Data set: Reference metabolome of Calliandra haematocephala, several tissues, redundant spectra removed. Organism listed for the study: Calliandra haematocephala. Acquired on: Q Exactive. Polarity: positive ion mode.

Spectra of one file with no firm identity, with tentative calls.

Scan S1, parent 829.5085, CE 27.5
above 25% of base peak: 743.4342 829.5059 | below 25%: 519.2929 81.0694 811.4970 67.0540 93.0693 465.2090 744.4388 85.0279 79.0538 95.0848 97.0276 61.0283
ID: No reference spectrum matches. No confident formula. Low-mass fragments fit 67.0540 C5H7+, 61.0283 C2H5O2+.

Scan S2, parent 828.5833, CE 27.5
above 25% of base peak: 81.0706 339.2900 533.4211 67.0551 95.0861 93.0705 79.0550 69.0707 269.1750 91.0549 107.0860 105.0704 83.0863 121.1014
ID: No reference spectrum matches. No confident formula. Low-mass fragments fit 121.1014 C9H13+, 107.0860 C8H11+, 105.0704 C8H9+, 95.0861 C7H11+, 93.0705 C7H9+.

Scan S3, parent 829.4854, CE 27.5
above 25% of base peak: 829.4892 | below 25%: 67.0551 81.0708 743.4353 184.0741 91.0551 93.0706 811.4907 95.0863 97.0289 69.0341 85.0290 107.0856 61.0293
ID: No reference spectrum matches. No confident formula. Low-mass fragments fit 107.0856 C8H11+, 97.0289 C5H5O2+, 85.0290 C4H5O2+, 69.0341 C4H5O+.

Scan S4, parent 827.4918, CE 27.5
above 25% of base peak: 827.4918 [precursor] | below 25%: 81.0706 [C6H9+] 67.0551 [C5H7+] 79.0550 [C6H7+] 93.0705 [C7H9+] 91.0548 [C7H7+] 95.0861 [C7H11+] 105.0704 [C8H9+] 519.2920 [C27H44NaO8+] 85.0291 [C4H5O2+] 107.0859 [C8H11+] 69.0707 [C5H9+] 61.0294 [C2H5O2+] 337.2745 [C21H37O3+]
ID: Ion C45H72NaO12+, likely [M+Na]+ of C45H72O12; structure open.

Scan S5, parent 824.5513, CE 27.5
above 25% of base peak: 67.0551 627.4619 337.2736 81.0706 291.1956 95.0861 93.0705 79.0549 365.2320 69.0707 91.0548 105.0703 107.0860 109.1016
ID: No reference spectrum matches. No confident formula. Low-mass fragments fit 109.1016 C8H13+, 107.0860 C8H11+, 105.0703 C8H9+, 95.0861 C7H11+, 93.0705 C7H9+, 91.0548 C7H7+.

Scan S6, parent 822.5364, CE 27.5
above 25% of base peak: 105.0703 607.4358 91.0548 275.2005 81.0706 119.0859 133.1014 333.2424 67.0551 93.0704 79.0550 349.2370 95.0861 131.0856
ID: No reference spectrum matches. No confident formula. Low-mass fragments fit 133.1014 C10H13+, 131.0856 C10H11+, 119.0859 C9H11+, 105.0703 C8H9+, 95.0861 C7H11+, 93.0704 C7H9+, 91.0548 C7H7+.

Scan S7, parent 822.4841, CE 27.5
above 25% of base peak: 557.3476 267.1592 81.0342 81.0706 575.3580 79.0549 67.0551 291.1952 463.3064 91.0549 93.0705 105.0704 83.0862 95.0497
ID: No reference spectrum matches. No confident formula. Low-mass fragments fit 105.0704 C8H9+, 95.0497 C6H7O+, 93.0705 C7H9+, 91.0549 C7H7+, 83.0862 C6H11+.

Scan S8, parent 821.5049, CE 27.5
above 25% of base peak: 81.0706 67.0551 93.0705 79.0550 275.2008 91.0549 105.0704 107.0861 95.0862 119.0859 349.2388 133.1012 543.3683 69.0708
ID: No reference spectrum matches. No confident formula. Low-mass fragments fit 133.1012 C10H13+, 119.0859 C9H11+, 107.0861 C8H11+, 105.0704 C8H9+, 95.0862 C7H11+, 93.0705 C7H9+, 91.0549 C7H7+.

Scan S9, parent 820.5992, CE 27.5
above 25% of base peak: 89.0603 [C4H9O2+] 71.0864 [C5H11+] 57.0708 [C4H9+] 85.1018 [C6H13+] 133.0861 [C6H13O3+] 177.1123 [C8H17O4+] 59.0500 [C3H7O+] | below 25%: 87.0447 [C4H7O2+] 199.2059 [C13H27O+] 99.1174 [C7H15+] 141.1640 [C10H21+] 117.0913 [C6H13O2+] 257.2480 [C16H33O2+] 131.0710 [C6H11O3+]
ID: Ion C40H86NO15+, likely [M+NH4]+ of C40H82O15; structure open.
Structure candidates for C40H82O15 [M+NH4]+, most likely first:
  CCCCCCCCCCCCOCCOCCOCCOCCOCCOCCOCCOCCOCCOCCOCCOCCOCCOCCO (30%)
  none of these (70%)

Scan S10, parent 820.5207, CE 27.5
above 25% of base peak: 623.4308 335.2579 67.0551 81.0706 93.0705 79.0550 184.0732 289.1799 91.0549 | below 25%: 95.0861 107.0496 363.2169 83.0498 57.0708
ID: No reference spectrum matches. No confident formula. Low-mass fragments fit 107.0496 C7H7O+, 95.0861 C7H11+, 93.0705 C7H9+.

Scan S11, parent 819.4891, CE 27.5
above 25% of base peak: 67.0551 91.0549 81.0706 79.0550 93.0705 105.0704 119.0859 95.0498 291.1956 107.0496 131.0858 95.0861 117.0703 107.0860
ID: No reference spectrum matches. No confident formula. Low-mass fragments fit 131.0858 C10H11+, 119.0859 C9H11+, 117.0703 C9H9+, 107.0860 C8H11+, 107.0496 C7H7O+, 105.0704 C8H9+, 95.0861 C7H11+, 95.0498 C6H7O+, 93.0705 C7H9+.

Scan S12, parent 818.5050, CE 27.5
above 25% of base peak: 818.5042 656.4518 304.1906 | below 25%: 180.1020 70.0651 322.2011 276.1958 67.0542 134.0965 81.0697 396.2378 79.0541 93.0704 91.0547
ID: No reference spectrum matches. No confident formula. Neutral losses: C6H10O5 to 656.4518. Low-mass fragments fit 134.0965 C9H12N+, 93.0704 C7H9+, 91.0547 C7H7+, 81.0697 C6H9+, 79.0541 C6H7+, 70.0651 C4H8N+, 67.0542 C5H7+.

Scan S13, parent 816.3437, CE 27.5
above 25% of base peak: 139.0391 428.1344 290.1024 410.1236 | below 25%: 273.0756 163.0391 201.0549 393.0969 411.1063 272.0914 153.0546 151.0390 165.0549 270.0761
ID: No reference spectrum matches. No confident formula. Low-mass fragments fit 153.0546 C8H9O3+, 139.0391 C7H7O3+.

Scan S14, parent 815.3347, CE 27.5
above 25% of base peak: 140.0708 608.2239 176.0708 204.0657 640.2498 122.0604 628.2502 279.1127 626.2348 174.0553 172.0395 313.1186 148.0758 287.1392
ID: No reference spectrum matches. No confident formula. Low-mass fragments fit 140.0708 C7H10NO2+, 122.0604 C7H8NO+.

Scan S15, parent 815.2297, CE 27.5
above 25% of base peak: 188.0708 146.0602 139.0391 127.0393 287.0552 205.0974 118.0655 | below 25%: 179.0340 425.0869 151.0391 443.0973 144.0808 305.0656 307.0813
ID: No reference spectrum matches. No confident formula. Low-mass fragments fit 144.0808 C10H10N+, 139.0391 C7H7O3+, 127.0393 C6H7O3+, 118.0655 C8H8N+.

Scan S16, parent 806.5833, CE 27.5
above 25% of base peak: 89.0604 [C4H9O2+] 133.0861 [C6H13O3+] 57.0708 [C4H9+] 71.0864 [C5H11+] 85.1019 [C6H13+] 177.1124 [C8H17O4+] | below 25%: 87.0447 [C4H7O2+] 59.0500 [C3H7O+] 103.0759 [C5H11O2+] 221.1383 [C10H21O5+] 117.0912 [C6H13O2+] 131.0706 [C6H11O3+] 73.0656 [C4H9O+] 67.0551 [C5H7+]
ID: Tentatively CCCCCCCCCCCOCCOCCOCCOCCOCCOCCOCCOCCOCCOCCOCCOCCOCCOCCO or a related isomer (C39H80O15, [M+NH4]+). Class: Organooxygen compounds.
Structure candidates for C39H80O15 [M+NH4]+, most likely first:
  CCCCCCCCCCCOCCOCCOCCOCCOCCOCCOCCOCCOCCOCCOCCOCCOCCOCCO (38%)
  none of these (62%)

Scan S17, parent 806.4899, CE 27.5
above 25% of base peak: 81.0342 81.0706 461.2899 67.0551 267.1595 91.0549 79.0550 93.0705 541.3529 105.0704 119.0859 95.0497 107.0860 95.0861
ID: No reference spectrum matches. No confident formula. Low-mass fragments fit 119.0859 C9H11+, 107.0860 C8H11+, 105.0704 C8H9+, 95.0861 C7H11+, 95.0497 C6H7O+, 93.0705 C7H9+.

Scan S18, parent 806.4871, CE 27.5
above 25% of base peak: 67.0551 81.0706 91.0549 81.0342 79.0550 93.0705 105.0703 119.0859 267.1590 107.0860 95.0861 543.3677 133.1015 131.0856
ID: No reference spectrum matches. No confident formula. Low-mass fragments fit 133.1015 C10H13+, 131.0856 C10H11+, 119.0859 C9H11+, 107.0860 C8H11+, 105.0703 C8H9+, 95.0861 C7H11+, 93.0705 C7H9+, 91.0549 C7H7+.

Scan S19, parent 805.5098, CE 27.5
above 25% of base peak: 291.1956 [C18H27O3+] 335.2581 [C21H35O3+] 67.0551 [C5H7+] 81.0706 [C6H9+] 95.0498 [C6H7O+] 625.4465 [C39H61O6+] 109.0653 [C7H9O+] 79.0550 [C6H7+] 93.0705 [C7H9+] 91.0549 [C7H7+] 135.0807 [C9H11O+] 95.0861 [C7H11+] 273.1851 [C18H25O2+] 105.0703 [C8H9+]
ID: Tentative composition C45H73O12+.

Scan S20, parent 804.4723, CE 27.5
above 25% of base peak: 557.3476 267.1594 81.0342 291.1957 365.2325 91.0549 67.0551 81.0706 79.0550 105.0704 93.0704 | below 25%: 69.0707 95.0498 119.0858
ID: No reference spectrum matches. No confident formula. Low-mass fragments fit 119.0858 C9H11+, 105.0704 C8H9+, 95.0498 C6H7O+, 93.0704 C7H9+, 91.0549 C7H7+.

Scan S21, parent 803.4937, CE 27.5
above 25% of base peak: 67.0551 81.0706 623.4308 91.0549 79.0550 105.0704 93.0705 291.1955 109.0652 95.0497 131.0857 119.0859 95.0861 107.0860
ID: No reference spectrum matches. No confident formula. Neutral losses: C6H12O6 to 623.4308. Low-mass fragments fit 131.0857 C10H11+, 119.0859 C9H11+, 109.0652 C7H9O+, 107.0860 C8H11+, 105.0704 C8H9+, 95.0861 C7H11+, 95.0497 C6H7O+, 93.0705 C7H9+, 91.0549 C7H7+.

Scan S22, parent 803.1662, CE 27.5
above 25% of base peak: 139.0391 [C7H7O3+] | below 25%: 307.0813 [C15H15O7+] 153.0182 [C7H5O4+] 163.0392 [C9H7O3+] 151.0391 [C8H7O3+] 181.0495 [C9H9O4+]
ID: Tentative composition C36H35O21+.

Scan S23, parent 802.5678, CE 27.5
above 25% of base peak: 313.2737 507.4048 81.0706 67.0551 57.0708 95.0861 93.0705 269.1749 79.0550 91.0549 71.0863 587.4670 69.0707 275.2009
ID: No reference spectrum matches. No confident formula. Low-mass fragments fit 95.0861 C7H11+, 93.0705 C7H9+, 91.0549 C7H7+.

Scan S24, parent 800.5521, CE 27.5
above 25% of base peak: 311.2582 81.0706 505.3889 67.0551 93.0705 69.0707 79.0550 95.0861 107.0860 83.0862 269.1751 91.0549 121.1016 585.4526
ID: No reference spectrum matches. No confident formula. Low-mass fragments fit 121.1016 C9H13+, 107.0860 C8H11+, 95.0861 C7H11+, 93.0705 C7H9+.

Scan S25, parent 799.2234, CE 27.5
above 25% of base peak: 151.0391 [C8H7O3+] 329.1384 [C19H21O5+] 163.0391 [C9H7O3+] 301.0708 [C16H13O6+] 319.0812 [C16H15O7+] 139.0391 [C7H7O3+] 153.0184 [C7H5O4+] | below 25%: 137.0598 [C8H9O2+] 471.0926 [C23H19O11+] 205.0499 [C11H9O4+] 259.0598 [C14H11O5+] 131.0493 [C9H7O+] 175.0392 [C10H7O3+] 123.0445 [C7H7O2+]
ID: Tentative composition C42H39O16+.

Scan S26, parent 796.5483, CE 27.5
above 25% of base peak: 184.0734 [C5H15NO4P+] 86.0971 [C5H12N+] | below 25%: 125.0000 [C2H6O4P+] 60.0816 [C3H10N+]
ID: Ion C44H79NO9P+, likely [M+H]+ of C44H78NO9P; structure open. Class: Glycerophospholipids.

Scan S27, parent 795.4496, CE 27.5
above 25% of base peak: 795.4499 [precursor] | below 25%: 485.2352 [C22H38NaO10+] 81.0706 [C6H9+] 551.2829 [C27H44NaO10+] 67.0551 [C5H7+] 61.0293 [C2H5O2+] 85.0291 [C4H5O2+] 91.0549 [C7H7+] 69.0343 [C4H5O+] 97.0292 [C5H5O2+] 73.0293 [C3H5O2+] 71.0501 [C4H7O+] 79.0549 [C6H7+] 93.0704 [C7H9+]
ID: Tentative composition C40H68NaO14+.

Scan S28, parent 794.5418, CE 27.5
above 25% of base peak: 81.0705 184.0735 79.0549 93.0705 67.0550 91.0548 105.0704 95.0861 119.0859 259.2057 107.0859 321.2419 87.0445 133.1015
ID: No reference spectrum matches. No confident formula. Low-mass fragments fit 133.1015 C10H13+, 119.0859 C9H11+, 107.0859 C8H11+, 105.0704 C8H9+, 95.0861 C7H11+, 93.0705 C7H9+, 91.0548 C7H7+, 87.0445 C4H7O2+.

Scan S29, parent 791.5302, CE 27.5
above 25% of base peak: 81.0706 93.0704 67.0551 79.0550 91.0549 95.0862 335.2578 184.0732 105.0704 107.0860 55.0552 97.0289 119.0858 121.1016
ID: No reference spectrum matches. No confident formula. Low-mass fragments fit 121.1016 C9H13+, 119.0858 C9H11+, 107.0860 C8H11+, 105.0704 C8H9+, 97.0289 C5H5O2+, 95.0862 C7H11+, 93.0704 C7H9+, 91.0549 C7H7+.
